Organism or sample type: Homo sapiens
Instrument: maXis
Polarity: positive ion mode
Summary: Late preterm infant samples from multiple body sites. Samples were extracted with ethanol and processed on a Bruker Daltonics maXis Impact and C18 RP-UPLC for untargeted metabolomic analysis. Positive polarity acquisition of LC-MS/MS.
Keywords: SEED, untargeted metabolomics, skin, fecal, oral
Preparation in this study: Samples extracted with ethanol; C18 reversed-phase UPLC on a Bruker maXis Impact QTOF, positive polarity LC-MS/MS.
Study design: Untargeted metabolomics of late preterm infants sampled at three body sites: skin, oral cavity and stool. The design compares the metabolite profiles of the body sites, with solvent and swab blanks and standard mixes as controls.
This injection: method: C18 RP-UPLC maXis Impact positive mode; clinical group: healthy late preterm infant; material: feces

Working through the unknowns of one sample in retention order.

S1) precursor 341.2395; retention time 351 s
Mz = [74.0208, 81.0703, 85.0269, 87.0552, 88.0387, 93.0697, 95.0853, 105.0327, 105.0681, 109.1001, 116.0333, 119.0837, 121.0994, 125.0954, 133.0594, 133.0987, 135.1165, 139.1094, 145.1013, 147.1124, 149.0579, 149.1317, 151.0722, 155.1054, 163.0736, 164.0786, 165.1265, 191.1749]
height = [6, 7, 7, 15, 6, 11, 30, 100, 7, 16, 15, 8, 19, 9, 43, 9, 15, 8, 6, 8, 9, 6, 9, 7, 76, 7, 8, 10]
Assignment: Fragments with one fitting formula: 116.0333 C4H6NO3+, 88.0387 C3H6NO2+, 87.0552 C3H7N2O+. Formula: undetermined. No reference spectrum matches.

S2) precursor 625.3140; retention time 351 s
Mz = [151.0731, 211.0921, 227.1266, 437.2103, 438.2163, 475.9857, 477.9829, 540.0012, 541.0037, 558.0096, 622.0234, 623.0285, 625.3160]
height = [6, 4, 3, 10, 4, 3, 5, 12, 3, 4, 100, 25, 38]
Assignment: Tentative composition C30H50NaO12+. A better scan would help confirm this. Much of the strong signal is not assigned to this ion.

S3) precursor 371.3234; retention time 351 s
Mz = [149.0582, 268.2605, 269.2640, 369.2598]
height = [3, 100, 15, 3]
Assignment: Tentative composition C21H43N2O3+. A better scan would help confirm this. Much of the strong signal is not assigned to this ion.

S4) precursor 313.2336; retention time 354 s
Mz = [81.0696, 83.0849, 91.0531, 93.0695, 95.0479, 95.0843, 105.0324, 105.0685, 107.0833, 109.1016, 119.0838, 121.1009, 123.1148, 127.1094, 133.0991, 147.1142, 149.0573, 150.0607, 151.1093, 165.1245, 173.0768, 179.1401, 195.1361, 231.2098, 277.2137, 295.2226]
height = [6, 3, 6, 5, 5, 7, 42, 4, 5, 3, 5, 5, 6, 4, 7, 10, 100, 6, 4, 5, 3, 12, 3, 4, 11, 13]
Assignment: Composition C18H33O4+; not identified further. A better scan would help confirm this. Much of the strong signal is not assigned to this ion.

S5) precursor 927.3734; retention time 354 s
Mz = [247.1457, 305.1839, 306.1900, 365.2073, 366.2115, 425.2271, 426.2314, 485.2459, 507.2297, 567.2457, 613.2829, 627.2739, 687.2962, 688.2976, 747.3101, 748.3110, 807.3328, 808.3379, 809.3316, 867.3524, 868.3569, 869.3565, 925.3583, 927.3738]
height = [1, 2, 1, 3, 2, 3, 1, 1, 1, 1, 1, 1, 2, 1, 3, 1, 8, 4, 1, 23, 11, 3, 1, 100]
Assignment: Mass differences fit C2H4O2 to 867.3524, C6H12O6 to 747.3101. Formula: undetermined. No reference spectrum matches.

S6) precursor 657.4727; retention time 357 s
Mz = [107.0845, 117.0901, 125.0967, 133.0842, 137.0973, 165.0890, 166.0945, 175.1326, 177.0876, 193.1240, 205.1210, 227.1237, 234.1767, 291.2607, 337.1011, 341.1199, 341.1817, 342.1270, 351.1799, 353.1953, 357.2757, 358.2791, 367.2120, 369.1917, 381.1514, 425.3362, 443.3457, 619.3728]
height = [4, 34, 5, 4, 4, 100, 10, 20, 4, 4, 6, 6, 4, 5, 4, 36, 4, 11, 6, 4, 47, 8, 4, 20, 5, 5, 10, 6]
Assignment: Tentative composition C40H65O7+.

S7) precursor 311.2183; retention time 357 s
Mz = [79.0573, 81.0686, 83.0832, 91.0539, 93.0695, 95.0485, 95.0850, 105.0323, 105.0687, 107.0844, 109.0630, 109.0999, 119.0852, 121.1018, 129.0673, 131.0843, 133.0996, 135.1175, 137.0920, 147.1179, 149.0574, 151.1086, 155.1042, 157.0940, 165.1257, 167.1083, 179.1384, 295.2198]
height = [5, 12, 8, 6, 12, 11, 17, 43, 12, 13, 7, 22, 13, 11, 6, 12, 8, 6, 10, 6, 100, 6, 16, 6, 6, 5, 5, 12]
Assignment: Composition C18H31O4+; not identified further. A better scan would help confirm this.
Assigned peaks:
- 81.0686: C6H9+
- 91.0539: C7H7+
- 93.0695: C7H9+
- 95.0485: C6H7O+
- 95.0850: C7H11+
- 105.0323: C7H5O+
- 105.0687: C8H9+
- 107.0844: C8H11+
- 109.0999: C8H13+
- 119.0852: C9H11+
- 121.1018: C9H13+
- 131.0843: C10H11+
- 133.0996: C10H13+
- 135.1175: C10H15+
- 147.1179: C11H15+
- 167.1083: C10H15O2+

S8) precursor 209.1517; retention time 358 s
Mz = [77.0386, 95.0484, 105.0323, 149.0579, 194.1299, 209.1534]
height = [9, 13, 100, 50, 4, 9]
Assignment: Tentative composition C13H21O2+. A better scan would help confirm this.
Assigned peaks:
- 77.0386: C6H5+
- 95.0484: C6H7O+
- 105.0323: C7H5O+
- 209.1534: C13H21O2+ (precursor)

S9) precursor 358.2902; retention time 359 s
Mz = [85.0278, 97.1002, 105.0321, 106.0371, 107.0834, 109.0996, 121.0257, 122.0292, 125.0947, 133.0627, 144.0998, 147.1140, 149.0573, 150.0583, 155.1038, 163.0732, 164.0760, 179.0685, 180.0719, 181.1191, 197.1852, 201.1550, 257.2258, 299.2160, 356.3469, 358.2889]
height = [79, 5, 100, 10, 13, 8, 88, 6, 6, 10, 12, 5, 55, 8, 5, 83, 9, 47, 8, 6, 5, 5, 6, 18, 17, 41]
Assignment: Mass differences fit C3H9N to 299.2160. Fragments with one fitting formula: 97.1002 C7H13+. Formula: undetermined. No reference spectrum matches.

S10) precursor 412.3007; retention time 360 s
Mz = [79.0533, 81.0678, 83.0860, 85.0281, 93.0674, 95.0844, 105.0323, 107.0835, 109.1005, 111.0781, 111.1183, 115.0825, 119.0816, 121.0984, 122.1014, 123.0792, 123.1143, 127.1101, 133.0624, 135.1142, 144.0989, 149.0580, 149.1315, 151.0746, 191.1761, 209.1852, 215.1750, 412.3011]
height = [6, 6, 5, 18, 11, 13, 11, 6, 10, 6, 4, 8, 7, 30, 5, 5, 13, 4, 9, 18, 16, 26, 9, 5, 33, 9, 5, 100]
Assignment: Fragments with one fitting formula: 111.1183 C8H15+, 83.0860 C6H11+. Tentative formulas, best first: C22H42N3O2S+ (83% of fragment height). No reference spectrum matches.

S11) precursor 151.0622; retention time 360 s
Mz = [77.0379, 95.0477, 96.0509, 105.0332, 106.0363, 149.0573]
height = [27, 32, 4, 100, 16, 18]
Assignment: Likely formula C6H6N4O ([M+H]+, ion C6H7N4O+). A better scan would help confirm this.

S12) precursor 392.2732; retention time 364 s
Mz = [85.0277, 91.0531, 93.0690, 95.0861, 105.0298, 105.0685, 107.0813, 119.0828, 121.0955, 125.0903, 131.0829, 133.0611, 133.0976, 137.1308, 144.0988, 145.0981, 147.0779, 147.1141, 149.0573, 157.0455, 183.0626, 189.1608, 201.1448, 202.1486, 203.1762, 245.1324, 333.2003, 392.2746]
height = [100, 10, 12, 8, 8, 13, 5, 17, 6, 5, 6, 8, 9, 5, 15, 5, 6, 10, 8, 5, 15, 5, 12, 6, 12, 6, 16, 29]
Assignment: Tentative composition C21H39NNaO4+. Another ion of the same compound would help confirm this.
Assigned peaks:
- 95.0861: C7H11+
- 105.0298: C5H6NaO+
- 133.0611: C7H10NaO+
- 147.0779: C8H12NaO+
- 149.0573: C7H10NaO2+
- 157.0455: C5H10NaO4+
- 183.0626: C7H12NaO4+
- 333.2003: C18H30NaO4+ loss of C3H9N
- 392.2746: C21H39NNaO4+ (precursor)

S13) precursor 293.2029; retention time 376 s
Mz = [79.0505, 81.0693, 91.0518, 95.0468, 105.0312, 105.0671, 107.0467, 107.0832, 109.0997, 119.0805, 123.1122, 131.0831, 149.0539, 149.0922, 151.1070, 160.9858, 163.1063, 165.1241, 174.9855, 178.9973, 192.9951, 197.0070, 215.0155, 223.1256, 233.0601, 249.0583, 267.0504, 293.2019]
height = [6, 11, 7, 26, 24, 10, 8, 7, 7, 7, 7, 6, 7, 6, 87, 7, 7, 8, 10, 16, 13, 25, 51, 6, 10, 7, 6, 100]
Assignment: Fragments with one fitting formula: 163.1063 C6H15N2O3+, 119.0805 C4H11N2O2+. Formula: undetermined. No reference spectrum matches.

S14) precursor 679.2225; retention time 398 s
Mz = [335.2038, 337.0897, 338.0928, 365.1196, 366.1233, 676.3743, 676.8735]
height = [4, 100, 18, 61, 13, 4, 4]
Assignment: Tentative formulas, best first: C32H39O16+ (84% of fragment height); C30H40NaO16+ (84% of fragment height). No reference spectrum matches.

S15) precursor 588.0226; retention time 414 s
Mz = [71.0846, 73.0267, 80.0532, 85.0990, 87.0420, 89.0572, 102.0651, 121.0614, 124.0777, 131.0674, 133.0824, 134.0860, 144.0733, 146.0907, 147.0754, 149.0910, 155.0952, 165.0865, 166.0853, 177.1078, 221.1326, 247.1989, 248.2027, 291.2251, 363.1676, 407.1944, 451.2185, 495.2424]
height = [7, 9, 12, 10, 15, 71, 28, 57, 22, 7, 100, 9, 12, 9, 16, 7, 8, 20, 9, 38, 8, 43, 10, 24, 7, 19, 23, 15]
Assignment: Fragments with one fitting formula: 149.0910 C5H13N2O3+, 147.0754 C5H11N2O3+, 124.0777 C7H10NO+, 73.0267 C3H5O2+, 71.0846 C5H11+. Formula: undetermined. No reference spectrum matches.
